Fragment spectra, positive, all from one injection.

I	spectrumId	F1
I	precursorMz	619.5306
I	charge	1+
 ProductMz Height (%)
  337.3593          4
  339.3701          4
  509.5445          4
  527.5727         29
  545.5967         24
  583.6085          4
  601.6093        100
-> Reads as inorganic or metal-containing ion. It comes off at 22.5 min.

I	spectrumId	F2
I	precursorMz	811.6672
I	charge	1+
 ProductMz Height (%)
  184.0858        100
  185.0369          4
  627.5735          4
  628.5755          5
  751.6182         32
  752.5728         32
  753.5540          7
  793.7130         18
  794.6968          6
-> C47H92N2O6P+; most likely C47H91N2O6P as [M+H]+. No structure assigned. A better scan would help confirm this. It comes off at 22.1 min.
Peak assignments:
- m/z 627.5735 C42H75O3+

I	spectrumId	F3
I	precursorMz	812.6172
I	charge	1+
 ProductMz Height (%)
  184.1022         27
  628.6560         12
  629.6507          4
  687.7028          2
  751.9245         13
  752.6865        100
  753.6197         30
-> Ion formula probably C46H87NO8P+. Much of the strong signal is not assigned to this ion. It comes off at 21.9 min.

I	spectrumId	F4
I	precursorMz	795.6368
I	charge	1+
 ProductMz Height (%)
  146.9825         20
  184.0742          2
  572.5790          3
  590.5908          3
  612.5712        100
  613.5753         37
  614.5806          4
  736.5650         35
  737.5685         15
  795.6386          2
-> C44H89N2NaO6P+; most likely C44H89N2O6P as [M+Na]+. No structure assigned. Likely class: Sphingolipids. It comes off at 22.6 min.
Peak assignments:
- m/z 146.9825 C2H5NaO4P+
- m/z 736.5650 C41H80NNaO6P+
- m/z 795.6386 C44H89N2NaO6P+ precursor

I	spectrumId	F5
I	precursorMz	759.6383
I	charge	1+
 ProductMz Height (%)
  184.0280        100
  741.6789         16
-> Ion formula probably C43H88N2O6P+. A better scan would help confirm this. It comes off at 22.2 min.

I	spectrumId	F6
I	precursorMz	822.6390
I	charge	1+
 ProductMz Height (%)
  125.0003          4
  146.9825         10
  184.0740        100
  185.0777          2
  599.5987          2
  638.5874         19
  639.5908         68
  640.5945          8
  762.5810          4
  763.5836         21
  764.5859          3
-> Tentatively the lipid PC O-40:5 (C48H88NO7P, [M+H]+). It comes off at 22.8 min.
Peak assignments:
- m/z 184.0740 C5H15NO4P+
- m/z 638.5874 C43H76NO2+
- m/z 762.5810 C45H81NO6P+

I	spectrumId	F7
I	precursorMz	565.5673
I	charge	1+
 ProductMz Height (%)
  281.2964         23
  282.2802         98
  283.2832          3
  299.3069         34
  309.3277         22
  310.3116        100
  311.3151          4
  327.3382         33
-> [M+H]+ of C36H72N2O2; probably N-[2-(hexadecanoylamino)ethyl]octadecanamide, CCCCCCCCCCCCCCCCCC(=O)NCCNC(=O)CCCCCCCCCCCCCCC or a near isomer. Likely class: Fatty Acyls. It comes off at 22.8 min.
Peak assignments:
- m/z 281.2964 C18H37N2+
- m/z 282.2802 C18H36NO+
- m/z 299.3069 C18H39N2O+
- m/z 309.3277 C20H41N2+
- m/z 310.3116 C20H40NO+
- m/z 327.3382 C20H43N2O+
Candidates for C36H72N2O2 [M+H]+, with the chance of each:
- N-[2-(hexadecanoylamino)ethyl]octadecanamide, CCCCCCCCCCCCCCCCCC(=O)NCCNC(=O)CCCCCCCCCCCCCCC: 0.73
- not listed: 0.27

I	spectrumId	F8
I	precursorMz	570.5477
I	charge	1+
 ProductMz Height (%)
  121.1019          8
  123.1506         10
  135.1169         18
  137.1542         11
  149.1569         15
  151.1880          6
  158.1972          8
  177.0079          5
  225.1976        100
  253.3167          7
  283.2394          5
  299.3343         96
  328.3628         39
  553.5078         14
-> Ion formula probably C35H72NO4+. A better scan would help confirm this. It comes off at 22.7 min.

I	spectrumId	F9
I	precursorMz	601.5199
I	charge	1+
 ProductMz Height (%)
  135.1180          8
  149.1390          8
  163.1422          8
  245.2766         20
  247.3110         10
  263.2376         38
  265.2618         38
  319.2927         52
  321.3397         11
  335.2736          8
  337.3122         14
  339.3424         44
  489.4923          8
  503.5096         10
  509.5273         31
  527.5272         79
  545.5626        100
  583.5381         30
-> Ion formula probably C39H69O4+. Much of the strong signal is not assigned to this ion. It comes off at 22.5 min.

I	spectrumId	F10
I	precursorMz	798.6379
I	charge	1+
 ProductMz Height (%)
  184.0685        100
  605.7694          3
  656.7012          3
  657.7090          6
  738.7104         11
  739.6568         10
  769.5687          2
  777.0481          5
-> Composition C46H89NO7P+; not identified further. Much of the strong signal is not assigned to this ion. It comes off at 22.4 min.

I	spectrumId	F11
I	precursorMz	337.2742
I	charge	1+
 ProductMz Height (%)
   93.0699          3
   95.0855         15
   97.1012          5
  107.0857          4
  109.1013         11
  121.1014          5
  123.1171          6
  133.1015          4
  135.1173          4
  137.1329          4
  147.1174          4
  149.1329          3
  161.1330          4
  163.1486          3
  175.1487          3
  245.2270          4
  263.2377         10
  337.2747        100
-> Tentatively the lipid MG 18:2 (C21H38O4, [M+H-H2O]+). It comes off at 22.5 min.
Peak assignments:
- m/z 93.0699 C7H9+
- m/z 95.0855 C7H11+
- m/z 97.1012 C7H13+
- m/z 107.0857 C8H11+
- m/z 109.1013 C8H13+
- m/z 121.1014 C9H13+
- m/z 123.1171 C9H15+
- m/z 133.1015 C10H13+
- m/z 135.1173 C10H15+
- m/z 137.1329 C10H17+
- m/z 147.1174 C11H15+
- m/z 149.1329 C11H17+
- m/z 161.1330 C12H17+
- m/z 163.1486 C12H19+
- m/z 175.1487 C13H19+
- m/z 245.2270 C18H29+
- m/z 263.2377 C18H31O+
- m/z 337.2747 C21H37O3+ precursor

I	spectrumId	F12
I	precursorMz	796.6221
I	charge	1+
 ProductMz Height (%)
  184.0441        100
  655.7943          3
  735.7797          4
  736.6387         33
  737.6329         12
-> Tentatively the lipid PC 38:2 (C46H88NO8P, [M+H-H2O]+). A better scan would help confirm this. It comes off at 21.8 min.

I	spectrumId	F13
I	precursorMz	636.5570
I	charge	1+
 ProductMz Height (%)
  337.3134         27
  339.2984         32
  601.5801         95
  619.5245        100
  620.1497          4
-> Reads as inorganic or metal-containing ion. It comes off at 22.6 min.

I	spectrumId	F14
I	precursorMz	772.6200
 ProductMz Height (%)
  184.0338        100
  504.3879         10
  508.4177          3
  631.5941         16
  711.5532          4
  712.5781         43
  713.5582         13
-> Ion formula probably C44H87NO7P+. Much of the strong signal is not assigned to this ion. It comes off at 22.7 min.

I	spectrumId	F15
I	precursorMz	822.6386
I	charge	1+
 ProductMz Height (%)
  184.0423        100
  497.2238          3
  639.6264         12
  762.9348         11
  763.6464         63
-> Ion formula probably C48H89NO7P+. A better scan would help confirm this. It comes off at 21.6 min.

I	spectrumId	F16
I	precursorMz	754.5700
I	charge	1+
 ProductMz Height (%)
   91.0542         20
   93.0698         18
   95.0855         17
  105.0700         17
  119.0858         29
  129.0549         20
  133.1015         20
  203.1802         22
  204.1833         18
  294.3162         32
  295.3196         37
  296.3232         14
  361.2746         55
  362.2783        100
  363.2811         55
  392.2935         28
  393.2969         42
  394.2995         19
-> Small ions: 133.1015 C10H13+, 129.0549 C6H9O3+, 119.0858 C9H11+, 105.0700 C8H9+, 95.0855 C7H11+, 93.0698 C7H9+, 91.0542 C7H7+. It comes off at 21.8 min.

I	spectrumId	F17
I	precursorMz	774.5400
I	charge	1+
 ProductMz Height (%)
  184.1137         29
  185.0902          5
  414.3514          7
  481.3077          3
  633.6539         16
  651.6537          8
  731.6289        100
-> Ion formula probably C43H78NNaO7P+. A better scan would help confirm this. Much of the strong signal is not assigned to this ion. It comes off at 21.8 min.

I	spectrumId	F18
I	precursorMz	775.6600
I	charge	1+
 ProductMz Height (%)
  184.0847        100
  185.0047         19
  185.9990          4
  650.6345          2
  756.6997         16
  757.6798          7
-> Tentatively the lipid SM 39:1;O2 (C44H89N2O6P, [M+H]+). The selected precursor is its M+2 isotope peak. It comes off at 22.6 min.

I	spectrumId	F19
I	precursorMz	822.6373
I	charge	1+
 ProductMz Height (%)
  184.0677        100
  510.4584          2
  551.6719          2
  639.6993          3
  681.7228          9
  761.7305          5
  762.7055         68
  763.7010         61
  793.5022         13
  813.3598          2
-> Ion formula probably C48H89NO7P+. A better scan would help confirm this. Much of the strong signal is not assigned to this ion. It comes off at 22.3 min.

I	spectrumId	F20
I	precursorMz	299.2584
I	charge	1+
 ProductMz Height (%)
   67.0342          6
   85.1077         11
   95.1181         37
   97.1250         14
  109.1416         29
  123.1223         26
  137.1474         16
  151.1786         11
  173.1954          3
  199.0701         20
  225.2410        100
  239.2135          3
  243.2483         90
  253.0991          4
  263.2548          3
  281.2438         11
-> Ion formula probably C18H35O3+. Much of the strong signal is not assigned to this ion. It comes off at 22.7 min.

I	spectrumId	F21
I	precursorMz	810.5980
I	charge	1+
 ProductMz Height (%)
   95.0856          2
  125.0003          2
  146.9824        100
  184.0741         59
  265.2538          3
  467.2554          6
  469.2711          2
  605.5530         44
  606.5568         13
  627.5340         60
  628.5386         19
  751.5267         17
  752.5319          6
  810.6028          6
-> Composition C44H86NNaO8P+; not identified further. A better scan would help confirm this. It comes off at 21.9 min.
Peak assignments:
- m/z 146.9824 C2H5NaO4P+
- m/z 467.2554 C23H41NaO6P+
- m/z 605.5530 C39H73O4+
- m/z 751.5267 C41H77NaO8P+
- m/z 810.6028 C44H86NNaO8P+ precursor

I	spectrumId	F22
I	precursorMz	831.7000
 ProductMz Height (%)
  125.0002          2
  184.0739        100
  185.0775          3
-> C47H96N2O7P+; most likely C47H95N2O7P as [M+H]+. No structure assigned. It comes off at 22.5 min.
Peak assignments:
- m/z 184.0739 C5H15NO4P+

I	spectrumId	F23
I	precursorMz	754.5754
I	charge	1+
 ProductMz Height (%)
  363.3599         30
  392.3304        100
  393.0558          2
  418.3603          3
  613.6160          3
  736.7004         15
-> Ion formula probably C43H81NO7P+. A better scan would help confirm this. It comes off at 22.4 min.

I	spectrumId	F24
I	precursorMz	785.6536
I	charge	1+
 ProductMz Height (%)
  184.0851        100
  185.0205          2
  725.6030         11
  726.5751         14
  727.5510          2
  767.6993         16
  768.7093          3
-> Probably SM 40:2;O2, C45H89N2O6P, as [M+H]+. A better scan would help confirm this. It comes off at 21.9 min.
Peak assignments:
- m/z 184.0851 C8H12N2O3+•

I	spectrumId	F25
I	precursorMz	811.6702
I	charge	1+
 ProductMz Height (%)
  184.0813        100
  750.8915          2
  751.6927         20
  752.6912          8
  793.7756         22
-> Ion formula probably C47H92N2O6P+. A better scan would help confirm this. It comes off at 22.5 min.

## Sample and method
Instrument: LTQ Velos ETD
Run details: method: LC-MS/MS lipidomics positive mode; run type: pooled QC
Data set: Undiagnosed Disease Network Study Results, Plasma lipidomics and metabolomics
